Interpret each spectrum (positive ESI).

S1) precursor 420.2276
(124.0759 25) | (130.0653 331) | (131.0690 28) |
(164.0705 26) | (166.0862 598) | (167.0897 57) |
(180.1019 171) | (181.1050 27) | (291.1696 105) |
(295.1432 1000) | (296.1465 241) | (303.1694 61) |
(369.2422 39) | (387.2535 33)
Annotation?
C25H30N3O3+; most likely C25H29N3O3 as [M+H]+. No structure assigned. Estimated probability 0.81. Eluted at 254 s.
Peak assignments: 130.0653 C9H8N+; 166.0862 C9H12NO2+; 180.1019 C10H14NO2+; 291.1696 C16H23N2O3+ loss of C9H7N; 295.1432 C18H19N2O2+ loss of C7H11NO; 303.1694 C17H23N2O3+ loss of C8H7N

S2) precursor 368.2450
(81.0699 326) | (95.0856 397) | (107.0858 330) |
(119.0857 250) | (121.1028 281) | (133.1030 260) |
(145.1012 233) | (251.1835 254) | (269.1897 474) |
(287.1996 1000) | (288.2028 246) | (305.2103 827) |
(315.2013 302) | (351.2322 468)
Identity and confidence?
C20H34NO5+; most likely C20H30O5 as [M+NH4]+. No structure assigned. A better scan would help confirm this. Estimated probability 0.81. Eluted at 253 s.
Peak assignments: 81.0699 C6H9+; 95.0856 C7H11+; 107.0858 C8H11+; 119.0857 C9H11+; 145.1012 C11H13+; 269.1897 C19H25O+ loss of CH9NO4; 287.1996 C19H27O2+ loss of CH7NO3; 305.2103 C19H29O3+ loss of CH5NO2

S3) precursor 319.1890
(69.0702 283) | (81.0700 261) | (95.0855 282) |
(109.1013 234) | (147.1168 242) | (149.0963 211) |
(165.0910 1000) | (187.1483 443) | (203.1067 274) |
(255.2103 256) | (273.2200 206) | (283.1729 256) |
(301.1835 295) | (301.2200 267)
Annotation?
C19H27O4+; most likely C19H26O4 as [M+H]+. No structure assigned. A better scan would help confirm this. Estimated probability 0.82. Eluted at 266 s.
Peak assignments: 69.0702 C5H9+; 81.0700 C6H9+; 95.0855 C7H11+; 109.1013 C8H13+; 147.1168 C11H15+ loss of C8H12O4; 149.0963 C10H13O+ loss of C9H14O3; 165.0910 C10H13O2+ loss of C9H14O2; 187.1483 C14H19+ loss of C5H8O4; 203.1067 C13H15O2+ loss of C6H12O2
Ranked candidates for C19H26O4 [M+H]+: Cc1c(C)c2c(c(C)c1O)C=CC(C)(CCCC(C)C(=O)O)O2 (in silico), p=0.10; something else, p=0.90

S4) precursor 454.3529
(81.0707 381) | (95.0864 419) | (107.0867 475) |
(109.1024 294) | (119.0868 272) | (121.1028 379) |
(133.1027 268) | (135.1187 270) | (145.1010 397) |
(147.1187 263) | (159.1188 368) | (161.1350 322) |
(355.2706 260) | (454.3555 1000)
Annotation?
Ion formula C26H48NO5+; adduct and structure open. A better scan would help confirm this. Eluted at 260 s.

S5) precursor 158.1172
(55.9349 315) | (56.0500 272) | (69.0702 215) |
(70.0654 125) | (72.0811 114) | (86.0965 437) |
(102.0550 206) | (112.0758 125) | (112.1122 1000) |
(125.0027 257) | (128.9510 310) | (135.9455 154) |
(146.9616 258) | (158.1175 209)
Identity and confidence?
C8H16NO2+; most likely C8H15NO2 as [M+H]+. No structure assigned. Estimated probability 0.86. Eluted at 252 s.
Peak assignments: 56.0500 C3H6N+ loss of C5H10O2; 69.0702 C5H9+ loss of C3H7NO2; 70.0654 C4H8N+ loss of C4H8O2; 72.0811 C4H10N+ loss of C4H6O2; 86.0965 C5H12N+ loss of C3H4O2; 102.0550 C4H8NO2+ loss of C4H8; 112.0758 C6H10NO+ loss of C2H6O; 112.1122 C7H14N+ loss of CH2O2; 158.1175 C8H16NO2+ (precursor)

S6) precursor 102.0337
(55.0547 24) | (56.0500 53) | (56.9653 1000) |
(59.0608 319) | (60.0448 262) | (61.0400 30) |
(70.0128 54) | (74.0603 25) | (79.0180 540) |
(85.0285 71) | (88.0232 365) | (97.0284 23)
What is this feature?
No confident formula. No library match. Eluted at 253 s.

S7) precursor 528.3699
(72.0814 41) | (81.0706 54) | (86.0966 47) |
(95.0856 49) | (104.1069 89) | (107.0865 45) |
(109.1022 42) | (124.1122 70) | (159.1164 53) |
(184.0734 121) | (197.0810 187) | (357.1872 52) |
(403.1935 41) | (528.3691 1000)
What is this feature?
Fragments with one fitting formula: 159.1164 C12H15+, 124.1122 C8H14N+, 109.1022 C8H13+, 107.0865 C8H11+, 104.1069 C5H14NO+, 95.0856 C7H11+, 86.0966 C5H12N+, 81.0706 C6H9+, 72.0814 C4H10N+. No confident formula. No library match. Eluted at 265 s.

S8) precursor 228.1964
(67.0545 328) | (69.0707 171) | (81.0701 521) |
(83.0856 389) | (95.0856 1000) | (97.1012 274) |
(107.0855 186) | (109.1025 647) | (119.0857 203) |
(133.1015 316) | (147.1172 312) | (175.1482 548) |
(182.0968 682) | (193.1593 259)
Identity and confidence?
Tentatively 13-aminotridec-8-enoic acid, NCCCCC=CCCCCCCC(=O)O or a related isomer (C13H25NO2, [M+H]+). Estimated probability 0.64. Eluted at 253 s.
Peak assignments: 67.0545 C5H7+ loss of C8H19NO2; 69.0707 C5H9+ loss of C8H17NO2; 81.0701 C6H9+ loss of C7H17NO2; 83.0856 C6H11+ loss of C7H15NO2; 95.0856 C7H11+ loss of C6H15NO2; 97.1012 C7H13+ loss of C6H13NO2; 107.0855 C8H11+ loss of C5H15NO2; 119.0857 C9H11+ loss of C4H15NO2; 133.1015 C10H13+ loss of C3H13NO2; 147.1172 C11H15+ loss of C2H11NO2; 175.1482 C13H19+ loss of 2 H2O + NH3; 193.1593 C13H21O+ loss of H2O + NH3
Ranked candidates for C13H25NO2 [M+H]+: 13-aminotridec-8-enoic acid, NCCCCC=CCCCCCCC(=O)O, p=0.64; something else, p=0.36

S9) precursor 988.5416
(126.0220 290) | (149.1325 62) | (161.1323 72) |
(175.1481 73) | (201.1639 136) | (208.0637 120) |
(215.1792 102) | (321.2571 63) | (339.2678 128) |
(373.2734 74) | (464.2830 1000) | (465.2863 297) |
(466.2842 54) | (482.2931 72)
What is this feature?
Fragments with one fitting formula: 161.1323 C12H17+, 149.1325 C11H17+. No confident formula. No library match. Eluted at 261 s.

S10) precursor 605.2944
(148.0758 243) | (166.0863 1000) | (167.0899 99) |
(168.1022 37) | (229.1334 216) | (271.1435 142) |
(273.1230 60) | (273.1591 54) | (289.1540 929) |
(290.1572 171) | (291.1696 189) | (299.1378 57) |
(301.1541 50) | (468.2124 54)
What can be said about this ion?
C33H41N4O7+; most likely C33H40N4O7 as [M+H]+. No structure assigned. Estimated probability 0.73. Eluted at 252 s.
Peak assignments: 148.0758 C9H10NO+; 166.0863 C9H12NO2+; 229.1334 C14H17N2O+; 271.1435 C16H19N2O2+; 273.1230 C15H17N2O3+; 273.1591 C16H21N2O2+; 289.1540 C16H21N2O3+; 291.1696 C16H23N2O3+; 299.1378 C17H19N2O3+; 301.1541 C17H21N2O3+; 468.2124 C25H30N3O6+ loss of C8H11NO

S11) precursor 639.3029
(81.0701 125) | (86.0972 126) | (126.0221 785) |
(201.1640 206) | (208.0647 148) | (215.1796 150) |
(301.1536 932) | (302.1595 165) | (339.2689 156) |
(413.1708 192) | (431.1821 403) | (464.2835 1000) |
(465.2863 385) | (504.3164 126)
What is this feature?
Fragments with one fitting formula: 86.0972 C5H12N+, 81.0701 C6H9+. No confident formula. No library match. Eluted at 253 s.

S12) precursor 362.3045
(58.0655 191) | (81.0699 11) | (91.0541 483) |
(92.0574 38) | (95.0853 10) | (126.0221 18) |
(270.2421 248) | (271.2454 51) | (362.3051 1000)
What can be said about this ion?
[M]+ of C23H40NO2; probably C[N+](C)(CCCCCCCCCCCCCC(=O)O)Cc1ccccc1 or a near isomer. Estimated probability 0.77. Eluted at 263 s.
Peak assignments: 58.0655 C3H8N+; 91.0541 C7H7+; 270.2421 C16H32NO2+ loss of C7H8; 362.3051 C23H40NO2+ (precursor)
Ranked candidates for C23H40NO2 [M]+: C[N+](C)(CCCCCCCCCCCCCC(=O)O)Cc1ccccc1, p=0.77; something else, p=0.23

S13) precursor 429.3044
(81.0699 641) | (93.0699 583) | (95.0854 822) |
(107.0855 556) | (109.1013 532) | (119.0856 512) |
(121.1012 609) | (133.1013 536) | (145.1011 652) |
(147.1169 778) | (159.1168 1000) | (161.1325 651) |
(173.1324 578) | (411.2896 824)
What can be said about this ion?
Ion formula probably C21H41N4O5+. This spectrum alone may not be enough to confirm it. Estimated probability 0.63. Eluted at 257 s.
Peak assignments: 81.0699 C6H9+; 93.0699 C7H9+; 95.0854 C7H11+; 107.0855 C8H11+; 109.1013 C8H13+; 119.0856 C9H11+; 121.1012 C9H13+; 133.1013 C10H13+; 145.1011 C11H13+; 147.1169 C11H15+; 159.1168 C12H15+; 161.1325 C12H17+; 173.1324 C13H17+

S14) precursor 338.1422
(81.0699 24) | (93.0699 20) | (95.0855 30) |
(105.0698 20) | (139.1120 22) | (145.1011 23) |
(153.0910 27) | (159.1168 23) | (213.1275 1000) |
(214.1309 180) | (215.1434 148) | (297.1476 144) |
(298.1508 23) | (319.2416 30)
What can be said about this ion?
Candidate ion formulas, none certain: C17H24NO4S+ (75% of fragment height). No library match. Eluted at 252 s.

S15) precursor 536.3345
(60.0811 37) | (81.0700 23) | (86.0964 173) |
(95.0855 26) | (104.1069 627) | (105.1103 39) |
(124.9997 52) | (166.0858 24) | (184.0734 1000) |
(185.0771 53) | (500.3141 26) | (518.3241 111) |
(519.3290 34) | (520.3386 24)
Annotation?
A weak lead: LPC 18:2;O, C26H50NO8P, [M+H]+. Estimated probability 0.94. Eluted at 264 s.
Peak assignments: 86.0964 C5H12N+; 104.1069 C5H14NO+; 124.9997 C2H6O4P+; 184.0734 C5H15NO4P+; 518.3241 C26H49NO7P+ loss of H2O

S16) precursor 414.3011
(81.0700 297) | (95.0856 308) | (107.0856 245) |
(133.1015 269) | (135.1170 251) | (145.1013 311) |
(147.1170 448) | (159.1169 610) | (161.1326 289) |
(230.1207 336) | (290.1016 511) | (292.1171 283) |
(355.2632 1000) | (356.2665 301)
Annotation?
Tentatively Glycoursodeoxycholic acid, CC(CCC(=O)NCC(=O)O)C1CCC2C3C(O)CC4CC(O)CCC4(C)C3CCC12C or a related isomer (C26H43NO5, [M+H-2H2O]+). Estimated probability 0.68. Eluted at 249 s.
Peak assignments: 81.0700 C6H9+; 95.0856 C7H11+; 107.0856 C8H11+; 133.1015 C10H13+; 135.1170 C10H15+; 145.1013 C11H13+; 147.1170 C11H15+; 159.1169 C12H15+; 161.1326 C12H17+; 355.2632 C24H35O2+ loss of C2H5NO
Ranked candidates: Glycoursodeoxycholic acid, CC(CCC(=O)NCC(=O)O)C1CCC2C3C(O)CC4CC(O)CCC4(C)C3CCC12C as [M+H-2H2O]+, p=0.20; Glycohyodeoxycholic acid, CC(CCC(=O)NCC(=O)O)C1CCC2C3CC(O)C4CC(O)CCC4(C)C3CCC12C as [M+H-2H2O]+, p=0.08; CC(CCC(=O)O)C1CCC2C3C(O)CC4CC(OC(=O)CN)CCC4(C)C3CCC12C as [M+H-2H2O]+, p=0.07; CC(CCC(=O)NCC(=O)O)C1CCC2C3CC=C4CC(O)CCC4(C)C3CCC12C as [M+H-H2O]+, p=0.04; something else, p=0.61

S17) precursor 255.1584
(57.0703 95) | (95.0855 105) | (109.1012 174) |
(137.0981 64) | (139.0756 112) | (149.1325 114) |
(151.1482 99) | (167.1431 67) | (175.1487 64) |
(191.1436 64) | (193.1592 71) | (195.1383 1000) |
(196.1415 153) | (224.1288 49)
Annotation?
C14H23O4+; most likely C14H22O4 as [M+H]+. No structure assigned. Estimated probability 0.89. Eluted at 256 s.
Peak assignments: 57.0703 C4H9+ loss of C10H14O4; 95.0855 C7H11+ loss of C7H12O4; 109.1012 C8H13+ loss of C6H10O4; 139.0756 C8H11O2+ loss of C6H12O2; 149.1325 C11H17+ loss of C3H6O4; 151.1482 C11H19+ loss of C3H4O4; 167.1431 C11H19O+ loss of C3H4O3; 175.1487 C13H19+ loss of CH4O4; 191.1436 C13H19O+ loss of CH2O2 + H2O; 193.1592 C13H21O+ loss of CH2O3; 195.1383 C12H19O2+ loss of C2H4O2

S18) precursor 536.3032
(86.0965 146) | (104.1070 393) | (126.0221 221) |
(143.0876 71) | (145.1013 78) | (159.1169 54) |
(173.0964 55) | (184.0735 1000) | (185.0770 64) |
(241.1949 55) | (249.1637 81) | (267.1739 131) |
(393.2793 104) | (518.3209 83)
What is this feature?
Fragments with one fitting formula: 159.1169 C12H15+, 145.1013 C11H13+, 104.1070 C5H14NO+, 86.0965 C5H12N+. No confident formula. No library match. Eluted at 259 s.

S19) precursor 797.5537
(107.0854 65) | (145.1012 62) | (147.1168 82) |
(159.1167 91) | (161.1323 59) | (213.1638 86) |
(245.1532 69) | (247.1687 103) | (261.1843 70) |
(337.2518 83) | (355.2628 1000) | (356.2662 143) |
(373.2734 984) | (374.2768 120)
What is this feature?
Fragments with one fitting formula: 161.1323 C12H17+, 159.1167 C12H15+, 147.1168 C11H15+, 145.1012 C11H13+, 107.0854 C8H11+. No confident formula. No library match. Eluted at 262 s.

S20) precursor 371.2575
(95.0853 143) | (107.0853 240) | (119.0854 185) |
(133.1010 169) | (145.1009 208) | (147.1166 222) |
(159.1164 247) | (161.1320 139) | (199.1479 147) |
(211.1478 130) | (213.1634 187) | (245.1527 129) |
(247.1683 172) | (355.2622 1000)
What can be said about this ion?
Ion formula C24H35O3+; adduct and structure open. Class: Steroids and steroid derivatives. Estimated probability 1.00. Eluted at 263 s.
Peak assignments: 95.0853 C7H11+; 107.0853 C8H11+; 119.0854 C9H11+; 133.1010 C10H13+; 145.1009 C11H13+; 147.1166 C11H15+; 159.1164 C12H15+; 161.1320 C12H17+; 199.1479 C15H19+ loss of C9H16O3; 211.1478 C16H19+ loss of C8H16O3; 213.1634 C16H21+ loss of C8H14O3; 245.1527 C16H21O2+ loss of C8H14O; 247.1683 C16H23O2+ loss of C8H12O

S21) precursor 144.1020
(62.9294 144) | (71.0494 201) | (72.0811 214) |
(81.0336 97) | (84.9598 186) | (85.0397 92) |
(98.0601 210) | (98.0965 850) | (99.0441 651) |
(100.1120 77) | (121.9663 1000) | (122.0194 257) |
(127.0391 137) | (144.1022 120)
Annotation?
Ion formula C7H14NO2+; adduct and structure open. Estimated probability 0.94. Eluted at 254 s.
Peak assignments: 71.0494 C4H7O+ loss of C3H7NO; 72.0811 C4H10N+ loss of C3H4O2; 81.0336 C5H5O+ loss of C2H9NO; 98.0601 C5H8NO+ loss of C2H6O; 98.0965 C6H12N+ loss of CH2O2; 99.0441 C5H7O2+ loss of C2H7N; 100.1120 C6H14N+ loss of CO2; 144.1022 C7H14NO2+ (precursor)

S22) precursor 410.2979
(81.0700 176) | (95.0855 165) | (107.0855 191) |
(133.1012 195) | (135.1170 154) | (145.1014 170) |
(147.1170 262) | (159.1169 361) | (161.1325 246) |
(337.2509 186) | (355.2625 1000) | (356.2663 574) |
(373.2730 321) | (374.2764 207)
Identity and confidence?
[M+H]+ of C24H40O5; probably Muricholic acid, CC(CCC(=O)O)C1CCC2C3C(O)C(O)C4CC(O)CCC4(C)C3CCC12C or a near isomer. Class: Steroids and steroid derivatives. The selected precursor is its M+1 isotope peak. Estimated probability 0.86. Eluted at 258 s.

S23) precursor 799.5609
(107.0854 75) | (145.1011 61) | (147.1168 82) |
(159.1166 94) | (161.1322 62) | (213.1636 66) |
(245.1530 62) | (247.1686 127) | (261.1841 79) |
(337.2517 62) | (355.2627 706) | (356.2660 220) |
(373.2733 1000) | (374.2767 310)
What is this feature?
Fragments with one fitting formula: 161.1322 C12H17+, 159.1166 C12H15+, 147.1168 C11H15+, 145.1011 C11H13+, 107.0854 C8H11+. No confident formula. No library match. Eluted at 261 s.

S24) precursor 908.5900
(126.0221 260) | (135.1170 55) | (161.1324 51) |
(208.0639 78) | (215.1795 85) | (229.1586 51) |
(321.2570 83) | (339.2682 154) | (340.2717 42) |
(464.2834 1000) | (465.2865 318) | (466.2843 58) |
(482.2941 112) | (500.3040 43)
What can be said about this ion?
Fragments with one fitting formula: 161.1324 C12H17+, 135.1170 C10H15+. No confident formula. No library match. Eluted at 250 s.

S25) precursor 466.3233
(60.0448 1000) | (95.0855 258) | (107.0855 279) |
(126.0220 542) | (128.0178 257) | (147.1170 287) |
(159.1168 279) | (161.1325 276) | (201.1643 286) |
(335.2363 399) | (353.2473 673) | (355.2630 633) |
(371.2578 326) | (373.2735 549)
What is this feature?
Fragments with one fitting formula: 161.1325 C12H17+, 159.1168 C12H15+, 147.1170 C11H15+, 107.0855 C8H11+, 95.0855 C7H11+, 60.0448 C2H6NO+. No confident formula. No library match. Eluted at 257 s.

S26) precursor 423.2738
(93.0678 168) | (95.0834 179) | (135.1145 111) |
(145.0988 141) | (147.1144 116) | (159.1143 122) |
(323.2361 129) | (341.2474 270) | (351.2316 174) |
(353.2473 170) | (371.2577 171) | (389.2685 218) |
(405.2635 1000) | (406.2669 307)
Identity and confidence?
Ion formula C24H39O6+; adduct and structure open. Another ion of the same compound would help confirm this. Eluted at 259 s.

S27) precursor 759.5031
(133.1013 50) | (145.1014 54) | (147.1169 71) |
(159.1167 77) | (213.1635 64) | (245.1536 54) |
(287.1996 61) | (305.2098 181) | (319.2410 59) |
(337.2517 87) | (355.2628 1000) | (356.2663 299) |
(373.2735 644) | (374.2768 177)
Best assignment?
Fragments with one fitting formula: 159.1167 C12H15+, 147.1169 C11H15+, 145.1014 C11H13+. No confident formula. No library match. Eluted at 264 s.

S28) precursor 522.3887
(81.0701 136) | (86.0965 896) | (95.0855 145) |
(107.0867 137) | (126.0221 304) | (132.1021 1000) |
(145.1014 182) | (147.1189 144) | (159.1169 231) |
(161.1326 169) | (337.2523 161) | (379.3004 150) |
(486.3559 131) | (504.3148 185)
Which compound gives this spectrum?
Fragments with one fitting formula: 161.1326 C12H17+, 159.1169 C12H15+, 145.1014 C11H13+, 95.0855 C7H11+, 86.0965 C5H12N+, 81.0701 C6H9+. No confident formula. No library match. Eluted at 254 s.

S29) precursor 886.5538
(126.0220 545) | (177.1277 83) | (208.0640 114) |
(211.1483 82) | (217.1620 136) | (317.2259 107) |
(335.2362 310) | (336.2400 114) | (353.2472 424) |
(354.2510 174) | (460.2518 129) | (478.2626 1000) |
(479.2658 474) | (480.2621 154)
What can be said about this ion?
No confident formula. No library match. Eluted at 256 s.

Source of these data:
Source: Mus musculus
MS platform: Q-Exactive
Preparation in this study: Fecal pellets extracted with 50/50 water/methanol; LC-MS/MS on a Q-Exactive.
Material: feces
Medium: high-fat diet
Cage: 8
Genotype: LDLR knockout
Treatment: room air control
Extract: 50/50 water/methanol
Dose: 6 weeks
Time: collection 13
Setting: On counter
Latitude and longitude as deposited: 32.84 N, 117.26 W
Data set: Mouse Fecal Metabolites
Repository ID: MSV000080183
